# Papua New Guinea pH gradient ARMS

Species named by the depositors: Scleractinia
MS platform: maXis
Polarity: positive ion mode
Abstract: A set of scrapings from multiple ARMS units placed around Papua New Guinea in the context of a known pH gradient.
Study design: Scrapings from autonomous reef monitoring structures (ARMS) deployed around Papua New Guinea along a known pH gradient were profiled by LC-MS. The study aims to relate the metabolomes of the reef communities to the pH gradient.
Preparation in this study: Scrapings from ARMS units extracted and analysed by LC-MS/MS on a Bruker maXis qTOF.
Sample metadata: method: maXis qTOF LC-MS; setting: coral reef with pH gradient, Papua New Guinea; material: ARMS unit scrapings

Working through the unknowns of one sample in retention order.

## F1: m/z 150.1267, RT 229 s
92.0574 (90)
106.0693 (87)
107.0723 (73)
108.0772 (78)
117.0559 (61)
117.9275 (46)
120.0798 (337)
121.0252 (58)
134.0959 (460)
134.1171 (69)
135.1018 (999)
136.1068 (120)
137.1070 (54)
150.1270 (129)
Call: The ion is C10H16N+. This scan alone may not settle the call. Much of the strong signal is not assigned to this ion.

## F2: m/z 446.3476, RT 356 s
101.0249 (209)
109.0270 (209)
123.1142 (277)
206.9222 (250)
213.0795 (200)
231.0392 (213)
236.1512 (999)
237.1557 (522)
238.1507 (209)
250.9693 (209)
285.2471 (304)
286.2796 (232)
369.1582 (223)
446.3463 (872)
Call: Main product ions: 236.1512 C10H22NO5+, 109.0270 C6H5O2+. Best ion formula, uncertain: C24H48NO6+.

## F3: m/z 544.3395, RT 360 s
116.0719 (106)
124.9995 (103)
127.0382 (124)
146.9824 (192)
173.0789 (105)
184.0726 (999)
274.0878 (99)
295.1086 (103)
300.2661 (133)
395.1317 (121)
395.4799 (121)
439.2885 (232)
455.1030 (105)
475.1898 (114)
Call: Best ion formula, uncertain: C28H51NO7P+. Confidence 0.58.

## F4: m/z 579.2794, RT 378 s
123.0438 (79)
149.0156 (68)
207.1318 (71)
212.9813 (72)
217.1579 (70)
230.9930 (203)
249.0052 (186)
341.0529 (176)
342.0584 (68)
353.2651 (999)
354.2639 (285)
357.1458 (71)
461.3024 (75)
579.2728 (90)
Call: Main product ions: 461.3024 C22H46NaO8+, 123.0438 C7H7O2+. Tentatively the lipid SQMG 16:0 (C25H48O11S, [M+Na]+). Confidence 0.60.

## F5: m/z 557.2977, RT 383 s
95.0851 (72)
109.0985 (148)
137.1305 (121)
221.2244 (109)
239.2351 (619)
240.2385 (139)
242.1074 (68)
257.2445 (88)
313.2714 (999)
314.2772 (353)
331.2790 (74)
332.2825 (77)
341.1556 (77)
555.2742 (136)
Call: Tentatively the lipid SQMG 16:0 (C25H48O11S, [M+H]+). Confidence 0.62.

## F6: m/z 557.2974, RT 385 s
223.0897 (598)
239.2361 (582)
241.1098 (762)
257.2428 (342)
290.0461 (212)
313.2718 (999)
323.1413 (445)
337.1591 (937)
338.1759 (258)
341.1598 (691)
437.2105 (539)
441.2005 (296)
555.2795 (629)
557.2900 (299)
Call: Tentatively the lipid SQMG 16:0 (C25H48O11S, [M+H]+).

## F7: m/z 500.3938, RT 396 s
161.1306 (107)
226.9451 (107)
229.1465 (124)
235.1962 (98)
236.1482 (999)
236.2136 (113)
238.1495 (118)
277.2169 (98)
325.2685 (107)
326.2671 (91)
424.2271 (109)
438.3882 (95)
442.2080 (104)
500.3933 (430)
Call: Peaks explained: 438.3882 C27H52NO3+, 236.1482 C10H22NO5+, 161.1306 C12H17+. Best ion formula, uncertain: C28H54NO6+. Confidence 0.80.

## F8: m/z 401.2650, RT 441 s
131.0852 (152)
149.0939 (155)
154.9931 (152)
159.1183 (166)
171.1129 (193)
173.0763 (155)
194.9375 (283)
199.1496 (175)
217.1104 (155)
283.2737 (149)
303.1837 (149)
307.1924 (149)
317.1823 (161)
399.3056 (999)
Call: Best ion formula, uncertain: C23H38NaO4+. This ion alone may not settle the call. Much of the strong signal is not assigned to this ion.

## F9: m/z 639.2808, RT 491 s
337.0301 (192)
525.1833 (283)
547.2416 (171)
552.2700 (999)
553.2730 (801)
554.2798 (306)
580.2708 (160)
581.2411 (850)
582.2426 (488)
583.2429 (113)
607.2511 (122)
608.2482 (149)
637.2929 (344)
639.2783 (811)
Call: Best ion formula, uncertain: C36H39N4O7+. The call may need more than this one scan. Confidence 0.62.

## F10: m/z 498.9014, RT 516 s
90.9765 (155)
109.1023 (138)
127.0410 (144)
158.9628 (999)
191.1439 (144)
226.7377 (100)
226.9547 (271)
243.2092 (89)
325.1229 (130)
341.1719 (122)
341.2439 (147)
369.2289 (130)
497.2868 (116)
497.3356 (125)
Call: Reads as inorganic or metal-containing ion. This scan alone may not settle the call. Confidence 0.75.

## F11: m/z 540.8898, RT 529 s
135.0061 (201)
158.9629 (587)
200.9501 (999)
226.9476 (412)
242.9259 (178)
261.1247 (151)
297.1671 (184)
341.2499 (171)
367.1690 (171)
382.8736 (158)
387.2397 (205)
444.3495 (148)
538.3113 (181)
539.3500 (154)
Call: Reads as inorganic or metal-containing ion. This scan alone may not settle the call. Confidence 0.70.

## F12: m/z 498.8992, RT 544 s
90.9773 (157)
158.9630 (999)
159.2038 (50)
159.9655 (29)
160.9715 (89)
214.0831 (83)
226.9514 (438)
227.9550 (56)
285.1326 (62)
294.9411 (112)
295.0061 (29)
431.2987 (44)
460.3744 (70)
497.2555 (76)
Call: Reads as inorganic or metal-containing ion. Confidence 0.80.

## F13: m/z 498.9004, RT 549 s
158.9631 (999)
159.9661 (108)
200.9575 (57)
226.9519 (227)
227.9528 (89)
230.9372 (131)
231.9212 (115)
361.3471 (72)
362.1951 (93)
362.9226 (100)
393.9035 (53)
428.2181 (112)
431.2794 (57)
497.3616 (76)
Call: Reads as inorganic or metal-containing ion. This scan alone may not settle the call. Confidence 0.78.

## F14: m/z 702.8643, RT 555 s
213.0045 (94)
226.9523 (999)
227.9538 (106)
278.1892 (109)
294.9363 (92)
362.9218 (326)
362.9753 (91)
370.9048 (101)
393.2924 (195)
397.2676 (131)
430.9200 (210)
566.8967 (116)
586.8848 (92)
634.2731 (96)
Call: Probably not a sample metabolite as such: salt cluster ion, C7H14O21P2Na9+. This scan alone may not settle the call. Confidence 0.73.

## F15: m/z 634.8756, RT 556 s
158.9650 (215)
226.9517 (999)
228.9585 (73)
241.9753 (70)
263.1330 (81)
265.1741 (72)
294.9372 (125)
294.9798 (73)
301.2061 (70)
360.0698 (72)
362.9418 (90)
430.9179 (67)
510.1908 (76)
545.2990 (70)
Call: Reads as inorganic or metal-containing ion. This scan alone may not settle the call. Confidence 0.78.

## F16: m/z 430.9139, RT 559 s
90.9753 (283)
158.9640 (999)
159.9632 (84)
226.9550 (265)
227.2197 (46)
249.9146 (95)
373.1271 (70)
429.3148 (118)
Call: Reads as inorganic or metal-containing ion. Confidence 0.80.

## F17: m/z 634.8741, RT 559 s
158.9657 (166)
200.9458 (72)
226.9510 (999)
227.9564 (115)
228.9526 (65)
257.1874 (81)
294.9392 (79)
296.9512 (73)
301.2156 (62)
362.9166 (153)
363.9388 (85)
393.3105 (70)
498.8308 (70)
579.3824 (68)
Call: Reads as inorganic or metal-containing ion. This scan alone may not settle the call. Confidence 0.76.

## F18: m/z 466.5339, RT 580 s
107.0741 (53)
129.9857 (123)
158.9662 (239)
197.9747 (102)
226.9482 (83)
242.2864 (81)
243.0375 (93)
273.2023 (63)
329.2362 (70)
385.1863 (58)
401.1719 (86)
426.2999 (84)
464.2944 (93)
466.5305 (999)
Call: Best ion formula, uncertain: C32H68N+. This scan alone may not settle the call.

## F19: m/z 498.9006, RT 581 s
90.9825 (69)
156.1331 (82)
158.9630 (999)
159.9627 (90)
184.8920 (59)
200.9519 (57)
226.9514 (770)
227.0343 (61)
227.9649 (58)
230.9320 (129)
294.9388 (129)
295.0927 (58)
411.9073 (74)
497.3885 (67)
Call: Reads as inorganic or metal-containing ion. Confidence 0.80.

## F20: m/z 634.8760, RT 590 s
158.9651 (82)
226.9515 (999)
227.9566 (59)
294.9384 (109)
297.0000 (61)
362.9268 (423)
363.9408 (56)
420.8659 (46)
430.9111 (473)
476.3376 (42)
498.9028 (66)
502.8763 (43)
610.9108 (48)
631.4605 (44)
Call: Reads as inorganic or metal-containing ion. Confidence 0.80.

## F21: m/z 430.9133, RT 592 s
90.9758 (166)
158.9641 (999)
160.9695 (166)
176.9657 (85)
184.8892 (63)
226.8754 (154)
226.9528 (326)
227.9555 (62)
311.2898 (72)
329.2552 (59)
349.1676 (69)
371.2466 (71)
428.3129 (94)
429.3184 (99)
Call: Reads as inorganic or metal-containing ion. Confidence 0.80.

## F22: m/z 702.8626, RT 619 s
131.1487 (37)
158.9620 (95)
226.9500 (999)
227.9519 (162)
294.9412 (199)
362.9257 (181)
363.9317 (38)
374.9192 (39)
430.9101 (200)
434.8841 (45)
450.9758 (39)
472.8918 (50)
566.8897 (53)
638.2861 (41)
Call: Probably not a sample metabolite as such: salt cluster ion, C7H14O21P2Na9+. This scan alone may not settle the call. Confidence 0.79.

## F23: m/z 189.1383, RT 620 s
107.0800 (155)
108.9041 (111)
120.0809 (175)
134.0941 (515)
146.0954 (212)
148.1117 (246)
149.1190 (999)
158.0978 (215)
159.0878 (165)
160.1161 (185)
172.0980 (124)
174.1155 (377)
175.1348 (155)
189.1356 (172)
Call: Likely formula C12H16N2 ([M+H]+, ion C12H17N2+). Confidence 0.71.

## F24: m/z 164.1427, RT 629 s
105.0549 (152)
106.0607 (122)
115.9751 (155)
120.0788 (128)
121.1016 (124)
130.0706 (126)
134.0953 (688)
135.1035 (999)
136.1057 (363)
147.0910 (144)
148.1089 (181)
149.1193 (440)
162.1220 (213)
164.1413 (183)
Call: Likely formula C11H17N ([M+H]+, ion C11H18N+). This scan alone may not settle the call. Confidence 0.82.

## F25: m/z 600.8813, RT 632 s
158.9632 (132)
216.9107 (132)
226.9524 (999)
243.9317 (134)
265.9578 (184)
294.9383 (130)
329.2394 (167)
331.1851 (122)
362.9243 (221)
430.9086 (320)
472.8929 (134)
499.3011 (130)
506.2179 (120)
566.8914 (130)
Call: Reads as inorganic or metal-containing ion. This scan alone may not settle the call. Confidence 0.78.

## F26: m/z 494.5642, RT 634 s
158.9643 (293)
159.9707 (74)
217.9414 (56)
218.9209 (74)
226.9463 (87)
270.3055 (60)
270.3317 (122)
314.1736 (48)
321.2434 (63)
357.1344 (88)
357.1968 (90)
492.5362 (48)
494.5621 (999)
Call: Best ion formula, uncertain: C34H72N+. This scan alone may not settle the call.

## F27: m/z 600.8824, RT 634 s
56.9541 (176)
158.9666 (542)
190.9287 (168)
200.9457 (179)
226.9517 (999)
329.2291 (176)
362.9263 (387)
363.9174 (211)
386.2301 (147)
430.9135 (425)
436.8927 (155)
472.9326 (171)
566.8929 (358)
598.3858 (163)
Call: Reads as inorganic or metal-containing ion. This scan alone may not settle the call. Confidence 0.78.

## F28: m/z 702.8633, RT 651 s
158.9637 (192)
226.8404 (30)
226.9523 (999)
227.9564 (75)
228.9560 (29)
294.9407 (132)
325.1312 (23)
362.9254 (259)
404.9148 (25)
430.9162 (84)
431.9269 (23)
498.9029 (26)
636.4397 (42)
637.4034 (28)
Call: Probably not a sample metabolite as such: salt cluster ion, C7H14O21P2Na9+. This scan alone may not settle the call. Confidence 0.71.

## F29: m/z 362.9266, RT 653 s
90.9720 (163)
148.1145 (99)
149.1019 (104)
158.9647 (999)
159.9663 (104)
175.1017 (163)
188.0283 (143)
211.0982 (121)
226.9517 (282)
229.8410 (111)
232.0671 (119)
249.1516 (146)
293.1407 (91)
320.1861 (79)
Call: Reads as inorganic or metal-containing ion. This scan alone may not settle the call. Confidence 0.72.
